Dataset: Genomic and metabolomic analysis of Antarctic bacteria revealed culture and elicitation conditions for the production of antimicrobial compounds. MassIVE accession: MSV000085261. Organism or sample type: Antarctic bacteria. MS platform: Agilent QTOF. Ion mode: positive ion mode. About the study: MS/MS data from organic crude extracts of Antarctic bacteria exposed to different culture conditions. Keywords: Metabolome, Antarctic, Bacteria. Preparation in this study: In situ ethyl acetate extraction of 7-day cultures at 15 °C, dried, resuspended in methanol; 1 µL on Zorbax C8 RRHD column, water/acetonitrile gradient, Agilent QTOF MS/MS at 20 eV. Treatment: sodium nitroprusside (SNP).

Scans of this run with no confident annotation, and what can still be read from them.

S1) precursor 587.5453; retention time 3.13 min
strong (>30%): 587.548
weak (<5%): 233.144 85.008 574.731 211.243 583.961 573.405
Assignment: The ion is C36H72N2NaO2+. This ion alone may not settle the call.

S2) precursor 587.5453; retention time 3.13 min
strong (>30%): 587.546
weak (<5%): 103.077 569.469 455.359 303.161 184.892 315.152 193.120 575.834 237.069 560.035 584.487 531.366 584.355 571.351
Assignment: The ion is C36H72N2NaO2+. This ion alone may not settle the call.

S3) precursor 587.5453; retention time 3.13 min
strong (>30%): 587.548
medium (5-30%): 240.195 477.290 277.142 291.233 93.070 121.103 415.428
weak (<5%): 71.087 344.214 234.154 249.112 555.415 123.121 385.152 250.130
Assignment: The ion is C36H72N2NaO2+. This ion alone may not settle the call.

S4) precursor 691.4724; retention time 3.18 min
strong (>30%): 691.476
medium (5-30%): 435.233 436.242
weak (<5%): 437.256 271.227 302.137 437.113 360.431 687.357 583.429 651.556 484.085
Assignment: Tentative formulas, best first: C40H67O9+, score 0.11.

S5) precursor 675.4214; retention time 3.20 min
strong (>30%): 675.425 [C40H60NaO7+ (precursor)]
weak (<5%): 83.048 [C5H7O+] 419.194 377.257 541.358 [C35H50NaO3+ (C5H10O4 lost)] 125.093 [C6H14NaO+] 81.069 [C6H9+] 671.904 281.110 420.180
Assignment: C40H60NaO7+; most likely C40H60O7 as [M+Na]+. No structure assigned. This scan alone may not settle the call.

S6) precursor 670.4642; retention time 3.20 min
strong (>30%): 119.084 [C9H11+]
medium (5-30%): 653.438 [C40H61O7+ (NH3 lost)] 120.089 654.443 87.045 [C4H7O2+]
weak (<5%): 655.438 129.054 385.287 133.064 519.375 135.077 520.378 84.085
Assignment: Tentative composition C40H64NO7+.

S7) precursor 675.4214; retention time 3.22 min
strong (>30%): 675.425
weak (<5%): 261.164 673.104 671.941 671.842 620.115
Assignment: Tentative composition C40H60NaO7+. This scan alone may not settle the call.

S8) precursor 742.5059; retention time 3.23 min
strong (>30%): 742.508 [C40H72NO11+ (precursor)]
medium (5-30%): 590.463 [C32H64NO8+ (C8H8O3 lost)] 115.074 [C6H11O2+] 329.215 513.310
weak (<5%): 657.438 [C39H61O8+ (CH11NO3 lost)] 580.964 259.173 675.463 [C36H67O11+ (C4H5N lost)] 489.241 706.592 639.440 [C36H63O9+ (C4H9NO2 lost)] 675.899 350.239 167.095 639.405 [C35H59O10+ (C5H13NO lost)] 408.288 [C27H38NO2+] 387.236 [C20H35O7+] 738.551 738.438
Assignment: Tentative composition C40H72NO11+. This scan alone may not settle the call.

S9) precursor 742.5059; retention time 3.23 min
strong (>30%): 742.504 [C40H72NO11+ (precursor)] 675.435 676.444 [C38H62NO9+ (C2H10O2 lost)]
medium (5-30%): 99.083 658.424 [C38H60NO8+ (C2H12O3 lost)] 57.035 [C3H5O+] 489.256 350.249 [C24H32NO+] 138.077 657.449 [C36H65O10+ (C4H7NO lost)] 205.122 [C13H17O2+] 365.233 277.213 [C18H29O2+] 462.335 120.060 677.448 278.974 265.185 81.065 607.387 487.346 157.120
Assignment: Tentative composition C40H72NO11+. This scan alone may not settle the call.

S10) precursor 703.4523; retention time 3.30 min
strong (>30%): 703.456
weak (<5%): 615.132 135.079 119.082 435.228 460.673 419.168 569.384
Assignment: Tentative composition C42H64NaO7+. This scan alone may not settle the call.

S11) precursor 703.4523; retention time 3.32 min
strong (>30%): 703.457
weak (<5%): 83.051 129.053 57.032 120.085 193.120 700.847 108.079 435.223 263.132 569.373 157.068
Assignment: Tentative composition C42H64NaO7+. This scan alone may not settle the call.

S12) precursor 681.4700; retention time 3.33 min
strong (>30%): 119.086 [C9H11+] 681.465 [C35H70O10P+ (precursor)]
medium (5-30%): 97.038 57.068 [C4H9+] 120.085 109.027 [C6H5O2+]
weak (<5%): 341.294
Assignment: Tentative composition C35H70O10P+.

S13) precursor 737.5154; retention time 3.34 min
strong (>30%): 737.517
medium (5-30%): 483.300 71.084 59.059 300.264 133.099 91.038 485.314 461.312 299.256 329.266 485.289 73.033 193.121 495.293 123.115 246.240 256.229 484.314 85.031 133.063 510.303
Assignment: Fragments with one fitting formula: 91.038 C3H7O3+, 71.084 C5H11+, 59.059 C2H7N2+.

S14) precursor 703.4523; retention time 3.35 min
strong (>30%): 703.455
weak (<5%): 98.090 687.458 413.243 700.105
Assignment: Tentative composition C42H64NaO7+. This scan alone may not settle the call.

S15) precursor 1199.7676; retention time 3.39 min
strong (>30%): 1199.777 [C73H108NaO12+ (precursor)]
weak (<5%): 219.170 [C13H24NaO+] 1156.599 219.193 [C12H27O3+] 805.265 1171.540
Assignment: Tentatively Antioxidant 1010, CC(C)(C)c1cc(CCC(=O)OCC(COC(=O)CCc2cc(C(C)(C)C)c(O)c(C(C)(C)C)c2)(COC(=O)CCc2cc(C(C)(C)C)c(O)c(C(C)(C)C)c2)COC(=O)CCc2cc(C(C)(C)C)c(O)c(C(C)(C)C)c2)cc(C(C)(C)C)c1O (C73H108O12, [M+Na]+). This scan alone may not settle the call.
Chance of each structure for C73H108O12 [M+Na]+: Antioxidant 1010, CC(C)(C)c1cc(CCC(=O)OCC(COC(=O)CCc2cc(C(C)(C)C)c(O)c(C(C)(C)C)c2)(COC(=O)CCc2cc(C(C)(C)C)c(O)c(C(C)(C)C)c2)COC(=O)CCc2cc(C(C)(C)C)c(O)c(C(C)(C)C)c2)cc(C(C)(C)C)c1O 59% | not listed 41%

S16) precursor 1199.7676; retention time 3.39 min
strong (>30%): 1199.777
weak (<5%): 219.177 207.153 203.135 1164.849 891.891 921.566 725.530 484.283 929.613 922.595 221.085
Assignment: Tentative composition C73H108NaO12+. This scan alone may not settle the call.

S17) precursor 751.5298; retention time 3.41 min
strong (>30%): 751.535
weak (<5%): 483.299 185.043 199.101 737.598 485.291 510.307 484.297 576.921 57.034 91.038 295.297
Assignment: Fragments with one fitting formula: 91.038 C3H7O3+, 57.034 C3H5O+.

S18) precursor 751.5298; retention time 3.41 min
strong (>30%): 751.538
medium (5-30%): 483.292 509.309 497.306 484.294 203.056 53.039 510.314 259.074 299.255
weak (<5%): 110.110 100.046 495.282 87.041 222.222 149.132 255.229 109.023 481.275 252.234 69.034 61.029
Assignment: Fragments with one fitting formula: 61.029 C2H5O2+, 53.039 C4H5+.

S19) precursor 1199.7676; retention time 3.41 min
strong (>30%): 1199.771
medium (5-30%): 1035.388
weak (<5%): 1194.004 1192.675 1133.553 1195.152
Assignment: Tentative composition C73H108NaO12+. This scan alone may not settle the call.

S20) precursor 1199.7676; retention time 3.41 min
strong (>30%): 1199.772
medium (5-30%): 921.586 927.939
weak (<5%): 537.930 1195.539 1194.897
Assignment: C73H108O12, seen as [M+Na]+; assigned to Antioxidant 1010, CC(C)(C)c1cc(CCC(=O)OCC(COC(=O)CCc2cc(C(C)(C)C)c(O)c(C(C)(C)C)c2)(COC(=O)CCc2cc(C(C)(C)C)c(O)c(C(C)(C)C)c2)COC(=O)CCc2cc(C(C)(C)C)c(O)c(C(C)(C)C)c2)cc(C(C)(C)C)c1O.

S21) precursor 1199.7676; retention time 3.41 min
strong (>30%): 1199.778 [C73H108NaO12+ (precursor)]
medium (5-30%): 281.054 [C18H10NaO2+] 413.251 901.277 663.504 237.121 970.757 414.234 921.564
weak (<5%): 295.108 [C20H16NaO+] 281.099 918.407 1195.495 891.499 1194.293 921.628 416.015 1020.601 429.847
Assignment: Likely Antioxidant 1010, CC(C)(C)c1cc(CCC(=O)OCC(COC(=O)CCc2cc(C(C)(C)C)c(O)c(C(C)(C)C)c2)(COC(=O)CCc2cc(C(C)(C)C)c(O)c(C(C)(C)C)c2)COC(=O)CCc2cc(C(C)(C)C)c(O)c(C(C)(C)C)c2)cc(C(C)(C)C)c1O (C73H108O12, [M+Na]+). This scan alone may not settle the call.
Chance of each structure for C73H108O12 [M+Na]+: Antioxidant 1010, CC(C)(C)c1cc(CCC(=O)OCC(COC(=O)CCc2cc(C(C)(C)C)c(O)c(C(C)(C)C)c2)(COC(=O)CCc2cc(C(C)(C)C)c(O)c(C(C)(C)C)c2)COC(=O)CCc2cc(C(C)(C)C)c(O)c(C(C)(C)C)c2)cc(C(C)(C)C)c1O 89% | not listed 11%

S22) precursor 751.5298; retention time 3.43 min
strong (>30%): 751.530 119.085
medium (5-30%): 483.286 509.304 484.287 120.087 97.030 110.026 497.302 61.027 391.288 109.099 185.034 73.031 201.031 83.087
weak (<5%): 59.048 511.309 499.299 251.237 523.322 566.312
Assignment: Fragments with one fitting formula: 83.087 C6H11+, 61.027 C2H5O2+, 59.048 C3H7O+.
